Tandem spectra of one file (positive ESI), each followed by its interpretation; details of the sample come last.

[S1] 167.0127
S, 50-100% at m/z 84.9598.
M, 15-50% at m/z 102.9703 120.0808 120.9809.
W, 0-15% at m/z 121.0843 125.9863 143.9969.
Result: Probably not a sample metabolite as such: calcium adduct ion, CaC5H7N2O2+. Estimated probability 0.86. It comes off at 3.9 min.

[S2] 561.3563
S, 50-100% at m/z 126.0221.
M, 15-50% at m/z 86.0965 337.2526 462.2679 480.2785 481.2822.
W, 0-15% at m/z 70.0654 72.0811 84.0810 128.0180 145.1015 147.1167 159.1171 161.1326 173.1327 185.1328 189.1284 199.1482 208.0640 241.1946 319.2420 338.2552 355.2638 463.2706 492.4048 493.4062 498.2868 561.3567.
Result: Ion formula probably C28H53N2O7S+. Class: Steroids and steroid derivatives. Estimated probability 0.68. It comes off at 3.8 min.
Candidates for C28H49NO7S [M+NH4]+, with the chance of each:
CCC1C(O)C2C3CCC(C(C)CCC(=O)NCCS(=O)(=O)O)C3(C)CC(O)C2C2(C)CCC(O)CC12: 10%
COC1(OC)CCC2(C)C(CC(O)C3C2CCC2(C)C(C(C)CCC(=O)NCCS(=O)(=O)O)CCC32)C1 (in silico): 6%
other: 84%
Annotated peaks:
70.0654 C4H8N+
72.0811 C4H10N+
84.0810 C5H10N+
86.0965 C5H12N+
126.0221 C2H8NO3S+
159.1171 C12H15+
161.1326 C12H17+
319.2420 C16H35N2O2S+
337.2526 C16H37N2O3S+
462.2679 C26H40NO4S+ (C2H13NO3 lost)
480.2785 C26H42NO5S+ (C2H11NO2 lost)
561.3567 C28H53N2O7S+ (precursor)

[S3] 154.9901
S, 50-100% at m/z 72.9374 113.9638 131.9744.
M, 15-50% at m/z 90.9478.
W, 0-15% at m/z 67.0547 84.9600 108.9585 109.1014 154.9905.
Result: Reads as inorganic or metal-containing ion. Estimated probability 0.80. It comes off at 3.5 min.

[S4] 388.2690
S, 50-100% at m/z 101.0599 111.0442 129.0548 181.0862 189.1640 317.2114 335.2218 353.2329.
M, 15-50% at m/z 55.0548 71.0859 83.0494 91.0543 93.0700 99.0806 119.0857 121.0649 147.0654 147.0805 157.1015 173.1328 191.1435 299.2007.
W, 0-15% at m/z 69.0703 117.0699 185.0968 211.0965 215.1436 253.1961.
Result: [M+NH4]+ of C20H34O6; best candidate, uncertain: 6-keto-PGF1a, CCCCCC(O)C=CC1C(O)CC(O)C1CC(=O)CCCCC(=O)O. Class: Fatty Acyls. Estimated probability 0.60. It comes off at 3.9 min.
Candidates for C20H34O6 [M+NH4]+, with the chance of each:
6-keto-PGF1a, CCCCCC(O)C=CC1C(O)CC(O)C1CC(=O)CCCCC(=O)O: 60%
CCCCCC(O)C=CC1C(O)CC2OC(C(O)CCCC(=O)O)CC21: 5%
CCCCCC=CCC(O)C=CC(O)C1CC(O)C(CCCC(=O)O)O1: 4%
other: 31%
Annotated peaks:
55.0548 C4H7+
69.0703 C5H9+
71.0859 C5H11+
83.0494 C5H7O+
91.0543 C7H7+
93.0700 C7H9+
99.0806 C6H11O+
101.0599 C5H9O2+
111.0442 C6H7O2+
117.0699 C9H9+
119.0857 C9H11+
121.0649 C8H9O+
129.0548 C6H9O3+
147.0654 C6H11O4+
147.0805 C10H11O+
157.1015 C12H13+
173.1328 C13H17+
181.0862 C10H13O3+
185.0968 C13H13O+
189.1640 C14H21+
191.1435 C13H19O+
211.0965 C11H15O4+
253.1961 C19H25+
299.2007 C20H27O2+ (H11NO4 lost)
317.2114 C20H29O3+ (H9NO3 lost)
335.2218 C20H31O4+ (2 H2O + NH3 lost)
353.2329 C20H33O5+ (H2O + NH3 lost)

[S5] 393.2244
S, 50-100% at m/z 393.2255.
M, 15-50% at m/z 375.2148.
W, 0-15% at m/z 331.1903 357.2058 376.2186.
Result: [M+Na]+ of C20H34O6; best candidate, uncertain: 6-keto-PGF1a, CCCCCC(O)C=CC1C(O)CC(O)C1CC(=O)CCCCC(=O)O. Class: Fatty Acyls. Estimated probability 0.65. It comes off at 3.9 min.
Candidates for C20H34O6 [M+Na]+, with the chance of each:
6-keto-PGF1a, CCCCCC(O)C=CC1C(O)CC(O)C1CC(=O)CCCCC(=O)O: 65%
TXB2, CCCCCC(O)C=CC1OC(O)CC(O)C1CC=CCCCC(=O)O: 12%
19R-Hydroxy-PGE1, CC(O)CCCC(O)C=CC1C(O)CC(=O)C1CCCCCCC(=O)O: 6%
other: 17%
Annotated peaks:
375.2148 C20H32NaO5+ (H2O lost)
393.2255 C20H34NaO6+ (precursor)

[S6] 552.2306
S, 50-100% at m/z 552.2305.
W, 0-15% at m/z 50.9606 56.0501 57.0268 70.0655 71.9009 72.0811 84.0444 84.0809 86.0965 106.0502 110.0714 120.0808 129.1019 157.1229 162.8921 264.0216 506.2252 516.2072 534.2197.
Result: Losses from the precursor: H2O to 534.2197. Low-mass fragments fit 157.1229 C9H17O2+, 120.0808 C8H10N+, 110.0714 C5H8N3+, 106.0502 C3H8NO3+, 86.0965 C5H12N+, 84.0809 C5H10N+, 84.0444 C4H6NO+, 72.0811 C4H10N+, 70.0655 C4H8N+, 56.0501 C3H6N+. Possible markers: 86.0965 (leucine or isoleucine immonium), 84.0809 (lysine or pipecolate immonium), 70.0655 (proline immonium). Formula candidates: C24H34N5O10+ (score 0.36, explains 89%). It comes off at 3.9 min.

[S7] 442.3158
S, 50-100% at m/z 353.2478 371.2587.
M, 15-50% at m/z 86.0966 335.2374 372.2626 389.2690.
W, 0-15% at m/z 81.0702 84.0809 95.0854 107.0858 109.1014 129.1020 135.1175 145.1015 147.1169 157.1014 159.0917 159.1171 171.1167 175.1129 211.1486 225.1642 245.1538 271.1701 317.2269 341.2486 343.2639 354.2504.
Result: [M+NH4]+ of C24H40O6; best candidate, uncertain: CC(CCC(=O)O)C1CCC2C3C(O)C(O)C4CC(O)CCC4(C)C3CC(O)C12C. Class: Steroids and steroid derivatives. Estimated probability 0.65. It comes off at 4.0 min.
Candidates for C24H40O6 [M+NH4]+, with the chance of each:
CC(CCC(=O)O)C1CCC2C3C(O)C(O)C4CC(O)CCC4(C)C3CC(O)C12C: 65%
CC(CCC(=O)O)C1CCC2C3C(O)CC4(O)CC(O)CCC4(C)C3CC(O)C12C: 4%
2b-Hydroxycholate, CC(CCC(=O)O)C1CCC2C3C(O)CC4CC(O)C(O)CC4(C)C3CC(O)C12C: 3%
other: 28%
Annotated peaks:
95.0854 C7H11+
145.1015 C11H13+
147.1169 C11H15+
157.1014 C12H13+
159.1171 C12H15+
175.1129 C12H15O+
211.1486 C16H19+
225.1642 C17H21+
343.2639 C23H35O2+ (CH9NO4 lost)
353.2478 C24H33O2+ (H11NO4 lost)
371.2587 C24H35O3+ (H9NO3 lost)
389.2690 C24H37O4+ (2 H2O + NH3 lost)

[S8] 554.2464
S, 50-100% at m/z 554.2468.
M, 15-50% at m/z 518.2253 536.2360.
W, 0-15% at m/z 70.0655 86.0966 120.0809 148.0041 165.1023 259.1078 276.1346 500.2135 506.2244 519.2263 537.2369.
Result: Losses from the precursor: H2O to 536.2360, 2 H2O to 518.2253, 3 H2O to 500.2135. Low-mass fragments fit 165.1023 C9H13N2O+, 120.0809 C8H10N+, 86.0966 C5H12N+, 70.0655 C4H8N+. Possible markers: 120.0809 (phenylalanine immonium), 86.0966 (leucine or isoleucine immonium). Formula candidates: C30H34F2N3O5+ (score 0.17, explains 88%); C33H33FN3O4+ (score 0.10, explains 93%). It comes off at 3.7 min.

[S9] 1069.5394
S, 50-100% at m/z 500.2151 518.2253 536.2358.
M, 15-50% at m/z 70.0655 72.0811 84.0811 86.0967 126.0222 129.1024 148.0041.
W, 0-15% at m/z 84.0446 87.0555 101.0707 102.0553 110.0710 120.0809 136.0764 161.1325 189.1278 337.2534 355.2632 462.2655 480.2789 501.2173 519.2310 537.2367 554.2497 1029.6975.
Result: Low-mass fragments fit 161.1325 C12H17+, 129.1024 C6H13N2O+, 120.0809 C8H10N+, 110.0710 C5H8N3+, 86.0967 C5H12N+, 84.0811 C5H10N+, 84.0446 C4H6NO+, 72.0811 C4H10N+, 70.0655 C4H8N+. Possible markers: 86.0967 (leucine or isoleucine immonium), 84.0811 (lysine or pipecolate immonium), 70.0655 (proline immonium). It comes off at 3.7 min.

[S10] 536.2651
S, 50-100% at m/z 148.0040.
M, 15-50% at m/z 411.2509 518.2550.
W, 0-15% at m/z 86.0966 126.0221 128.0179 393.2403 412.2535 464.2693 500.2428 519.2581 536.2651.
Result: Tentatively CC(CCC(=O)NCCS(=O)(=O)O)C1CCC2C3C(O)CC4CC(O)CCC4(C)C3CC(=O)C12C or a related isomer (C26H43NO7S, [M+Na]+). Class: Steroids and steroid derivatives. Estimated probability 0.63. It comes off at 3.9 min.
Annotated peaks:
126.0221 C2H8NO3S+
411.2509 C24H36NaO4+
518.2550 C26H41NNaO6S+ (H2O lost)
536.2651 C26H43NNaO7S+ (precursor)

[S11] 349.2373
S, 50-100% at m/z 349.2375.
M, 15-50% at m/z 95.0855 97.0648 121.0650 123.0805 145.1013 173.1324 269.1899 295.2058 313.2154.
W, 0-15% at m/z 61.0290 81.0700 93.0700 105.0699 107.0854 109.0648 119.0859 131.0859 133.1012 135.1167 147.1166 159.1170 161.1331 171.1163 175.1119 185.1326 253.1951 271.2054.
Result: [M+H]+ of C21H32O4; best candidate, uncertain: 20beta-dihydrocorticosterone, CC12CCC(=O)C=C1CCC1C2C(O)CC2(C)C(C(O)CO)CCC12. Class: Steroids and steroid derivatives. Estimated probability 0.53. It comes off at 3.9 min.
Candidates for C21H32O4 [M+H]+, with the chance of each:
20beta-dihydrocorticosterone, CC12CCC(=O)C=C1CCC1C2C(O)CC2(C)C(C(O)CO)CCC12: 53%
CC12CCC3C(CCC4=CC(=O)CC(O)C43C)C1CCC2C(O)CO: 5%
other: 42%
Annotated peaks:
61.0290 C2H5O2+
81.0700 C6H9+
93.0700 C7H9+
95.0855 C7H11+
97.0648 C6H9O+
105.0699 C8H9+
107.0854 C8H11+
109.0648 C7H9O+
119.0859 C9H11+
121.0650 C8H9O+
123.0805 C8H11O+
131.0859 C10H11+
133.1012 C10H13+
135.1167 C10H15+
145.1013 C11H13+
147.1166 C11H15+
159.1170 C12H15+
161.1331 C12H17+
171.1163 C13H15+
173.1324 C13H17+
175.1119 C12H15O+
185.1326 C14H17+
253.1951 C19H25+ (C2H8O4 lost)
269.1899 C19H25O+ (C2H8O3 lost)
271.2054 C19H27O+ (C2H6O3 lost)
295.2058 C21H27O+ (3 H2O lost)
313.2154 C21H29O2+ (2 H2O lost)
349.2375 C21H33O4+ (precursor)

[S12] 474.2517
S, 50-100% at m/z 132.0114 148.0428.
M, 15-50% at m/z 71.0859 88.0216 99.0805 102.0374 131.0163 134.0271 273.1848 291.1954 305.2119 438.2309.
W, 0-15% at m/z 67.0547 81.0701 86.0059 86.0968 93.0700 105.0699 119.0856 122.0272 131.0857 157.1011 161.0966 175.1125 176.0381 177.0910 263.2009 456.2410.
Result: Likely formula C23H39NO7S ([M+H]+, ion C23H40NO7S+). Estimated probability 0.84. It comes off at 3.9 min.
Annotated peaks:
67.0547 C5H7+
71.0859 C5H11+
81.0701 C6H9+
86.0059 C3H4NS+
86.0968 C5H12N+
88.0216 C3H6NS+
93.0700 C7H9+
99.0805 C6H11O+
102.0374 C4H8NS+
105.0699 C8H9+
119.0856 C9H11+
122.0272 C3H8NO2S+
131.0163 C5H7O2S+
131.0857 C10H11+
132.0114 C4H6NO2S+
134.0271 C4H8NO2S+
148.0428 C5H10NO2S+
157.1011 C12H13+
161.0966 C11H13O+
175.1125 C12H15O+
176.0381 C6H10NO3S+
177.0910 C11H13O2+
263.2009 C17H27O2+
273.1848 C18H25O2+
291.1954 C18H27O3+
305.2119 C19H29O3+
438.2309 C23H36NO5S+ (2 H2O lost)
456.2410 C23H38NO6S+ (H2O lost)

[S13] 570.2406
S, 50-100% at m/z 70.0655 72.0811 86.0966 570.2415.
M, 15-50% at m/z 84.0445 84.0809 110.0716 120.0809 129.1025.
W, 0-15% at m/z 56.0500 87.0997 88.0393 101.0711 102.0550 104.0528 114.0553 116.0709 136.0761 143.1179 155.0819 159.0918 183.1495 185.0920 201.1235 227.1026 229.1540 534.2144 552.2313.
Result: Losses from the precursor: H2O to 552.2313. Low-mass fragments fit 143.1179 C7H15N2O+, 136.0761 C8H10NO+, 129.1025 C6H13N2O+, 120.0809 C8H10N+, 110.0716 C5H8N3+, 101.0711 C4H9N2O+, 86.0966 C5H12N+, 84.0809 C5H10N+, 84.0445 C4H6NO+, 72.0811 C4H10N+, 70.0655 C4H8N+. Possible markers: 120.0809 (phenylalanine immonium), 110.0716 (histidine immonium), 86.0966 (leucine or isoleucine immonium). Formula candidates: C24H36N5O11+ (score 0.17, explains 93%). It comes off at 3.6 min.

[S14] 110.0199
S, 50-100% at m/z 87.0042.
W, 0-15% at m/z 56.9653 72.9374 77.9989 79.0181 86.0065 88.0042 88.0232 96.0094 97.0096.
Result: Probably not a sample metabolite as such: magnesium adduct ion, MgC2H4N3O+. Estimated probability 0.92. It comes off at 3.5 min.

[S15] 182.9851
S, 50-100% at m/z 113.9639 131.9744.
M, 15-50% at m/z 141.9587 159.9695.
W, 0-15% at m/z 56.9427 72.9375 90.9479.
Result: Reads as inorganic or metal-containing ion. Estimated probability 0.80. It comes off at 3.5 min.

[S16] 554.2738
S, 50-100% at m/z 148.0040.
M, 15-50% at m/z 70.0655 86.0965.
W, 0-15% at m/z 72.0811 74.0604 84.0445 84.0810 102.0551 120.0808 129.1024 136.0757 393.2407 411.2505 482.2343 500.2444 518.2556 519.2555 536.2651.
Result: Ion formula probably C26H45NNaO8S+. Class: Steroids and steroid derivatives. Estimated probability 0.66. It comes off at 3.6 min.
Candidates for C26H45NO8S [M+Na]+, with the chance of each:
CC(CCC(=O)NCCS(=O)(=O)O)C1CCC2C3C(O)CC4C(O)C(O)CCC4(C)C3CC(O)C12C: 5%
CC(CCC(=O)NCCS(=O)(=O)O)C1CCC2(O)C3C(O)CC4CC(O)CC(O)C4(C)C3CCC12C: 4%
CC(CCC(=O)NCCS(=O)(=O)O)C1CCC2C3C(O)C(O)C4CC(O)CCC4(C)C3CC(O)C12C (in silico): 3%
other: 88%
Annotated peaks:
70.0655 C4H8N+
72.0811 C4H10N+
84.0810 C5H10N+
86.0965 C5H12N+
120.0808 C8H10N+
536.2651 C26H43NNaO7S+ (H2O lost)

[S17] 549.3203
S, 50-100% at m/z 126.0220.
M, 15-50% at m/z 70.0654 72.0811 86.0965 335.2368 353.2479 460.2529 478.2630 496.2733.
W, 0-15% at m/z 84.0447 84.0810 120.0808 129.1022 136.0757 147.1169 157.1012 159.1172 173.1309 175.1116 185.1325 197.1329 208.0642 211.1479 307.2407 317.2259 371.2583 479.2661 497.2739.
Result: Ion formula probably C26H49N2O8S+. This ion alone may not settle the call. Estimated probability 0.56. It comes off at 3.5 min.
Annotated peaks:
70.0654 C4H8N+
72.0811 C4H10N+
84.0447 C4H6NO+
84.0810 C5H10N+
86.0965 C5H12N+
120.0808 C8H10N+
126.0220 C2H8NO3S+
129.1022 C6H13N2O+
136.0757 C8H10NO+
147.1169 C11H15+
159.1172 C12H15+
175.1116 C12H15O+
208.0642 C7H14NO4S+
211.1479 C16H19+
317.2259 C16H33N2O2S+
371.2583 C24H35O3+
460.2529 C26H38NO4S+ (H11NO4 lost)
478.2630 C26H40NO5S+ (H9NO3 lost)
496.2733 C26H42NO6S+ (2 H2O + NH3 lost)

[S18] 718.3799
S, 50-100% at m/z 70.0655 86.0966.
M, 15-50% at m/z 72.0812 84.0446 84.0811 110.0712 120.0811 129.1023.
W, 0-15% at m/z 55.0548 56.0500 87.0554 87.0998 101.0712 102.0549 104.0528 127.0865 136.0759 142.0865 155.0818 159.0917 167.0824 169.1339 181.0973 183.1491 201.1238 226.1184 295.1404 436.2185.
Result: Ion formula probably C34H52N7O10+. A better scan would help confirm this. Estimated probability 0.58. It comes off at 3.6 min.
Candidates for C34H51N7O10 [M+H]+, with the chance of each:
CC(=O)NC(C(=O)NC(CC(N)=O)C(=O)N1CCCC1C(=O)NC(C(=O)NC(C(=O)NC(Cc1ccccc1)C(=O)O)C(C)C)C(C)O)C(C)C (in silico): 10%
other: 90%
Annotated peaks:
55.0548 C4H7+
56.0500 C3H6N+
70.0655 C4H8N+
72.0812 C4H10N+
84.0446 C4H6NO+
84.0811 C5H10N+
86.0966 C5H12N+
87.0554 C3H7N2O+
101.0712 C4H9N2O+
102.0549 C4H8NO2+
110.0712 C5H8N3+
120.0811 C8H10N+
129.1023 C6H13N2O+
136.0759 C8H10NO+
142.0865 C7H12NO2+
155.0818 C7H11N2O2+
169.1339 C9H17N2O+
181.0973 C9H13N2O2+
183.1491 C10H19N2O+
201.1238 C9H17N2O3+

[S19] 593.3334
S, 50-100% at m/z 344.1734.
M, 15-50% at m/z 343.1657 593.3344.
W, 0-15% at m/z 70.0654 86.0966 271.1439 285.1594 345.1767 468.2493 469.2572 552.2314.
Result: Likely formula C33H44N4O6 ([M+H]+, ion C33H45N4O6+). Class: Tetrapyrroles and derivatives. Estimated probability 0.74. It comes off at 3.8 min.
Candidates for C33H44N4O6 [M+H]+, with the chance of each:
CCC1=C(C)C(Cc2[nH]c(C=C3N=C(CC4NC(=O)C(C)C4CC)C(C)=C3CCC(=O)O)c(CCC(=O)O)c2C)NC1=O (in silico): 16%
other: 84%
Annotated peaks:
86.0966 C5H12N+
285.1594 C17H21N2O2+
343.1657 C19H23N2O4+
344.1734 C19H24N2O4+•
468.2493 C26H34N3O5+
593.3344 C33H45N4O6+ (precursor)
